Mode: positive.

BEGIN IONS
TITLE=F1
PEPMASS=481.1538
206.0418 1
220.0467 3
221.0511 4 C5H9N4O6+
222.0377 15
223.0441 4
224.0330 5
249.0822 21 C7H13N4O6+
250.0829 3
251.0793 4
277.0763 74
278.0798 13
279.0741 20
280.0750 2
293.0699 9
294.0768 1
295.0674 3
348.1114 73
349.1134 13
350.1082 25
351.1108 2
376.1050 7 C18H19ClN3O4+
377.1075 2
378.0999 3
394.1141 9 C18H21ClN3O5+
395.1206 2
396.1125 3
463.1376 3 C21H24ClN4O6+
481.1480 100 precursor
END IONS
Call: Tentatively JBIR-34, Cc1c(Cl)cc2c(c(C3=NC(C)(C(=O)NC(C)C(=O)NC(CO)C(=O)O)CO3)cn2C)c1O or a related isomer (C21H25ClN4O7, [M+H]+). Confidence 0.53. RT = 231 s.
Structure candidates for C21H25ClN4O7 [M+H]+, most likely first: 53% JBIR-34, Cc1c(Cl)cc2c(c(C3=NC(C)(C(=O)NC(C)C(=O)NC(CO)C(=O)O)CO3)cn2C)c1O; 3% Cc1c(Cl)cc2c(c(C3=NC(C(=O)NC(C)C(=O)NC(CO)C(=O)O)C(C)O3)cn2C)c1O; 44% not listed

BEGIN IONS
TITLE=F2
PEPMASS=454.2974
257.2477 2
282.2818 16 C18H36NO+
283.2844 2
313.2747 100 C19H37O3+
314.2776 27
315.2863 3
325.1068 2
334.1119 2
343.1084 1
393.2395 2
END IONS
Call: Probably LPE 16:0, C21H44NO7P, as [M+H]+. Confidence 0.83. RT = 300 s

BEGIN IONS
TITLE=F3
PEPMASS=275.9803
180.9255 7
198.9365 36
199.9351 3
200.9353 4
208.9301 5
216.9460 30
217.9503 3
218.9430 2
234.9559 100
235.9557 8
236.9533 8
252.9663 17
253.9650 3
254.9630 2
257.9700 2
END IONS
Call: Reads as inorganic or metal-containing ion. Confidence 0.80. RT = 686 s

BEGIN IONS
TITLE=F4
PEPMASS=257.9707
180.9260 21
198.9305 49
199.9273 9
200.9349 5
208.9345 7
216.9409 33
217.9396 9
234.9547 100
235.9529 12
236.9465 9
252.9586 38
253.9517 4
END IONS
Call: Reads as inorganic or metal-containing ion. Confidence 0.80. RT = 688 s

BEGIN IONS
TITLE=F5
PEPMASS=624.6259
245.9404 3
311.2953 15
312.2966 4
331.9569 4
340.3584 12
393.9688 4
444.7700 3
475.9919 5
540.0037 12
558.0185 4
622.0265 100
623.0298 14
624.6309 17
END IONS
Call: Tentative composition C40H82NO3+. Some main peaks are unassigned, so the spectrum may be mixed. RT = 505 s

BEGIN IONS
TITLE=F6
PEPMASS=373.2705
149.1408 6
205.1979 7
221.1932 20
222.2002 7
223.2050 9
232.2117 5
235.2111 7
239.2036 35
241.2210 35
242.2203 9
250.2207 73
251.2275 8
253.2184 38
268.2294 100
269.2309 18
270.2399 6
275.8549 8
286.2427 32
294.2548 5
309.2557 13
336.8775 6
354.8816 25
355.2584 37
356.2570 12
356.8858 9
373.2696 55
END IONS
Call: Neutral losses: H2O to 355.2584, CH2O2 + H2O to 309.2557. Small ions: 149.1408 C5H17N4O+. RT = 202 s

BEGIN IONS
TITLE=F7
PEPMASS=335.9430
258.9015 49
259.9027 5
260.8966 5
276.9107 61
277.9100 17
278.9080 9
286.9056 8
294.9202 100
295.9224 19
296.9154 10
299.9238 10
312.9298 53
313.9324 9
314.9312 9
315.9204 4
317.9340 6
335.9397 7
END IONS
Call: Reads as inorganic or metal-containing ion. Confidence 0.80. RT = 703 s

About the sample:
Listed for the study as a whole: Streptomyces cattleya RLe1, Streptomyces mobaraensis RLe3, Streptomyces albospinus RLe7, Streptomyces lividans RLe9
Acquired on: micrOTOF-Q II
Study design: Endophytic Streptomyces, Kitasatospora and Coniochaeta strains from Lychnophora ericoides were grown alone and in pairwise co-cultures on solid medium. Extracts were analysed by LC-MS/MS and molecular networking to find metabolites induced by microbial interaction.
Medium: solid medium
Time: 96 hours
Data set: Lychnophora ericoides Endophytes Coculture 02
Tags: Lychnophora ericoides, Actinobacteria, Endophytes, Fungi, Streptomyces, Kitasatospora
Repository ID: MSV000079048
